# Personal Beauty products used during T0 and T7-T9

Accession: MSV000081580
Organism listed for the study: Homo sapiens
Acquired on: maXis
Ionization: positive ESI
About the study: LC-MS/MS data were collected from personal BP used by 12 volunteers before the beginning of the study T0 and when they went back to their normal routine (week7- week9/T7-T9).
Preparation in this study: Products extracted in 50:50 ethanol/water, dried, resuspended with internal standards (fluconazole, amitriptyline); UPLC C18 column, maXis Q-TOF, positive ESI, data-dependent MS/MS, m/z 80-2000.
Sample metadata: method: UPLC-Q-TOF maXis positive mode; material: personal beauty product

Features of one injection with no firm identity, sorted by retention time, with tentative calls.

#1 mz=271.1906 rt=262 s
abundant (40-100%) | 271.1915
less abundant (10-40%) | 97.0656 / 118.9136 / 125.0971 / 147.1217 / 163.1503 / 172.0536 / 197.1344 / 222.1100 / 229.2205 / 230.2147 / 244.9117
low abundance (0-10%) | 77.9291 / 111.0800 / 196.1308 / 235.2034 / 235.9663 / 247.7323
Tentative composition C15H27O4+.

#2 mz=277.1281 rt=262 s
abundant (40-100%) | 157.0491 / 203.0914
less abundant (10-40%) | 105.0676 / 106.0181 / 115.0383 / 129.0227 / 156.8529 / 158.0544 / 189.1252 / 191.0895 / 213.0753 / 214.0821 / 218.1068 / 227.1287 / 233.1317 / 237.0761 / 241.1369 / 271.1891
Tentatively Triethyl citrate, CCOC(=O)CC(O)(CC(=O)OCC)C(=O)OCC (C12H20O7, [M+H]+). Much of the strong signal is not assigned to this ion.

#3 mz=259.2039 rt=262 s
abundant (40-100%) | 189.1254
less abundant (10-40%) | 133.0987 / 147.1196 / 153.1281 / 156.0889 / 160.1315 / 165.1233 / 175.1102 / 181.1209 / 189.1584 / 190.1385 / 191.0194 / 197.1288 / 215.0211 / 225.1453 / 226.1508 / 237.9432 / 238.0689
Tentative composition C18H27O+. A better scan would help confirm this. Much of the strong signal is not assigned to this ion.

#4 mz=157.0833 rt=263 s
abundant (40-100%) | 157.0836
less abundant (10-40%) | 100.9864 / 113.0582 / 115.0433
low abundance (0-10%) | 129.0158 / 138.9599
Tentative composition C6H14NaO3+. Another ion of the same compound would help confirm this.

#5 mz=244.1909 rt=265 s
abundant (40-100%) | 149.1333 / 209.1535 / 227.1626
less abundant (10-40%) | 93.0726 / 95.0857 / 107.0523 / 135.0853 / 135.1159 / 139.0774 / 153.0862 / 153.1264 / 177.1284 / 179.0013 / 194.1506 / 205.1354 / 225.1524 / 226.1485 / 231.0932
Ion formula C13H26NO3+; adduct and structure open. Much of the strong signal is not assigned to this ion.

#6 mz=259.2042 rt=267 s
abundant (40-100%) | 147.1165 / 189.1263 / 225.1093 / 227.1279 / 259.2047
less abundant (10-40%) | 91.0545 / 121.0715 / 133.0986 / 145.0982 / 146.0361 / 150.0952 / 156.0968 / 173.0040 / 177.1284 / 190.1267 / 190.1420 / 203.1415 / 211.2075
Tentative composition C18H27O+. A better scan would help confirm this. Much of the strong signal is not assigned to this ion.

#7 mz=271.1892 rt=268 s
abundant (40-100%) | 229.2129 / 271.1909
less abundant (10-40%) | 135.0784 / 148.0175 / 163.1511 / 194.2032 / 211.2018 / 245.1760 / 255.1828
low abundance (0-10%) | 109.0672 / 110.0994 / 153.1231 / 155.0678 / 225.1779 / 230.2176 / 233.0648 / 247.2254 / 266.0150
Tentative composition C15H27O4+. A better scan would help confirm this.

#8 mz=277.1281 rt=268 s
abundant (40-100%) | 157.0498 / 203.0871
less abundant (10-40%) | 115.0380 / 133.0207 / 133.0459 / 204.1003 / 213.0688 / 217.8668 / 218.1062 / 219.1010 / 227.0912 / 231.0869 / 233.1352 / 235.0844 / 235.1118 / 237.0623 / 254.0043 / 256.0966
Tentatively Triethyl citrate, CCOC(=O)CC(O)(CC(=O)OCC)C(=O)OCC (C12H20O7, [M+H]+). Much of the strong signal is not assigned to this ion.

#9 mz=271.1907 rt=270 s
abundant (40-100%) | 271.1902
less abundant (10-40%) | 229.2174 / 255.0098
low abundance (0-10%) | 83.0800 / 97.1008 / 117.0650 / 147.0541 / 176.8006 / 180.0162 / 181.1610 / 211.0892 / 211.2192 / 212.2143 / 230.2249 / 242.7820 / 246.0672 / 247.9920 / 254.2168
Ion C15H27O4+, likely [M+H]+ of C15H26O4; structure open.

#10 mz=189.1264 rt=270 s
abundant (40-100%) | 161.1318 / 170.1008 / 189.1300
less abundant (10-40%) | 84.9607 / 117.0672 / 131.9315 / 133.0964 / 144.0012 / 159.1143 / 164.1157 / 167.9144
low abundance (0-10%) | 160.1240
Mass differences fit CO to 161.1318. No confident formula. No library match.

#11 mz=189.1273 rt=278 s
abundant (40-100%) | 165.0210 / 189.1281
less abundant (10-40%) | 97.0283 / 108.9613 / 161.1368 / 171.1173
Tentative composition C13H17O+. This spectrum alone may not be enough to confirm it.

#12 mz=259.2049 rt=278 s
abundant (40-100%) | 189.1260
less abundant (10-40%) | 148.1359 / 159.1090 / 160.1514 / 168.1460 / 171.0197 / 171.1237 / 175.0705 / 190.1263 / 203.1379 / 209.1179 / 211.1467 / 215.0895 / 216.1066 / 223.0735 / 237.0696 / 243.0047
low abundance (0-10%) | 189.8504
Tentatively Versalide, CCc1cc2c(cc1C(C)=O)C(C)(C)CCC2(C)C (C18H26O, [M+H]+). Much of the strong signal is not assigned to this ion.

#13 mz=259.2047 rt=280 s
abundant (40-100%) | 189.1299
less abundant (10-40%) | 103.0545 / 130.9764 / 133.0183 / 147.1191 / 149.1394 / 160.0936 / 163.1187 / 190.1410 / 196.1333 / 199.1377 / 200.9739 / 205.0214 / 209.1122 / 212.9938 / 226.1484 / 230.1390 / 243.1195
Tentative composition C18H27O+. A better scan would help confirm this. Much of the strong signal is not assigned to this ion.

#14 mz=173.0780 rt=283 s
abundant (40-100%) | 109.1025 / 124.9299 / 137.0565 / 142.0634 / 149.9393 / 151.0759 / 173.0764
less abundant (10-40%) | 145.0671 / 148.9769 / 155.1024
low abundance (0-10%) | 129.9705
Mass differences fit 2 H2O to 137.0565. No confident formula. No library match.

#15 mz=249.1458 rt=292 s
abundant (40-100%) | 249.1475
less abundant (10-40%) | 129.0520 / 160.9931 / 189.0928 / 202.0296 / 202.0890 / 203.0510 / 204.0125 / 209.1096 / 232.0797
Ion formula C13H22NaO3+; adduct and structure open. Another ion of the same compound would help confirm this. Much of the strong signal is not assigned to this ion.

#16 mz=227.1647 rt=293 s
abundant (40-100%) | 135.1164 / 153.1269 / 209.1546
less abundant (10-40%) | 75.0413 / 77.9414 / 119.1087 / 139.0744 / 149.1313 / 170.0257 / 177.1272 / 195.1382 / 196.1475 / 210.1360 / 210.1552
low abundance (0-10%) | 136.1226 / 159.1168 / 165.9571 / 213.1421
[M+H]+ of C13H22O3; a weak lead is Methyl dihydrojasmonate, CCCCCC1C(=O)CCC1CC(=O)OC or something close to it. (p = 0.61).
Possible structures for C13H22O3 [M+H]+ (probability): 0.32 Methyl dihydrojasmonate, CCCCCC1C(=O)CCC1CC(=O)OC | 0.05 CCCCC1OC2CC(CC(=O)OC)C1C2 | 0.63 none of these
Annotated peaks: 135.1164 C10H15+ (loss of C3H8O3) | 139.0744 C8H11O2+ (loss of C5H12O) | 149.1313 C11H17+ (loss of C2H6O3) | 153.1269 C10H17O+ (loss of C3H6O2) | 159.1168 C12H15+ (loss of CH8O3) | 177.1272 C12H17O+ (loss of CH6O2) | 195.1382 C12H19O2+ (loss of CH4O) | 209.1546 C13H21O2+ (loss of H2O)

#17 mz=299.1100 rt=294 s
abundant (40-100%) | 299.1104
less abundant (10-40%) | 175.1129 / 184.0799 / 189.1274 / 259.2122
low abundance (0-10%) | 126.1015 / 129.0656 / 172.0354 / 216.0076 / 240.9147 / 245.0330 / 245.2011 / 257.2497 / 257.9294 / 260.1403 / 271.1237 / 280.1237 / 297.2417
Tentative composition C12H20NaO7+. Another ion of the same compound would help confirm this.

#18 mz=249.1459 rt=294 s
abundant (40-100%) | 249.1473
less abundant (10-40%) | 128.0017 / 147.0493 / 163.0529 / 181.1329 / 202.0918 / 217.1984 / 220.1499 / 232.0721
Ion formula C13H22NaO3+; adduct and structure open. Another ion of the same compound would help confirm this.

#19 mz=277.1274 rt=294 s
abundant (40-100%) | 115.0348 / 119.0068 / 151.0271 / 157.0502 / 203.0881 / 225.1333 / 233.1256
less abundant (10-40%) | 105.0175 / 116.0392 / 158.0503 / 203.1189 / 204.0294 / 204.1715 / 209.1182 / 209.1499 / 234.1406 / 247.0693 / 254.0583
Tentatively Triethyl citrate, CCOC(=O)CC(O)(CC(=O)OCC)C(=O)OCC (C12H20O7, [M+H]+). Much of the strong signal is not assigned to this ion.

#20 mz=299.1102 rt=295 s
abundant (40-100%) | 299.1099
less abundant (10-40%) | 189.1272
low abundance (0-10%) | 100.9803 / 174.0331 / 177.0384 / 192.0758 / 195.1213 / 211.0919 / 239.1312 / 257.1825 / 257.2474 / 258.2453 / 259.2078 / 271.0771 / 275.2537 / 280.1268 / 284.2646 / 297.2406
Tentative composition C12H20NaO7+. Another ion of the same compound would help confirm this.

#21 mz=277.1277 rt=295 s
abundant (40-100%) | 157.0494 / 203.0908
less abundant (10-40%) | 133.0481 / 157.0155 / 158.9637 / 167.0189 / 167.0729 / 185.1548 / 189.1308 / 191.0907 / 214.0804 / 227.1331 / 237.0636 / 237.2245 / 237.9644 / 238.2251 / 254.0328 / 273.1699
Tentatively Triethyl citrate, CCOC(=O)CC(O)(CC(=O)OCC)C(=O)OCC (C12H20O7, [M+H]+). Much of the strong signal is not assigned to this ion.

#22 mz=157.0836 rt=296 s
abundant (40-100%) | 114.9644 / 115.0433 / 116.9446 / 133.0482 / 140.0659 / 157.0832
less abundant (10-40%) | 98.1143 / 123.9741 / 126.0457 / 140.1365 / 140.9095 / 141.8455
Tentative composition C6H14NaO3+. Another ion of the same compound would help confirm this. Much of the strong signal is not assigned to this ion.

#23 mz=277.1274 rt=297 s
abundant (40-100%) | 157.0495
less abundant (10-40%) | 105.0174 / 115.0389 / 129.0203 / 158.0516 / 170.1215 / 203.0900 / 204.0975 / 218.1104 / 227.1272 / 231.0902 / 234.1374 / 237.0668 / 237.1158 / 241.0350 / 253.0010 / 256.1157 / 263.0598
[M+H]+ of C12H20O7: Triethyl citrate, CCOC(=O)CC(O)(CC(=O)OCC)C(=O)OCC. Much of the strong signal is not assigned to this ion.

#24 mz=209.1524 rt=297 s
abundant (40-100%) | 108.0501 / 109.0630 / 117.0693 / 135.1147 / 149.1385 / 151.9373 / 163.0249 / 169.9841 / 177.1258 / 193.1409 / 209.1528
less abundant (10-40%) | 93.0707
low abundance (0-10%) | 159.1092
Tentative composition C13H21O2+. A better scan would help confirm this. Much of the strong signal is not assigned to this ion.

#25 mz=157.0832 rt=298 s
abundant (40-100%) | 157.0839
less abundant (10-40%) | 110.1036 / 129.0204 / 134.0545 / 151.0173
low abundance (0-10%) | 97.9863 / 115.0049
Tentative composition C6H14NaO3+. Another ion of the same compound would help confirm this.
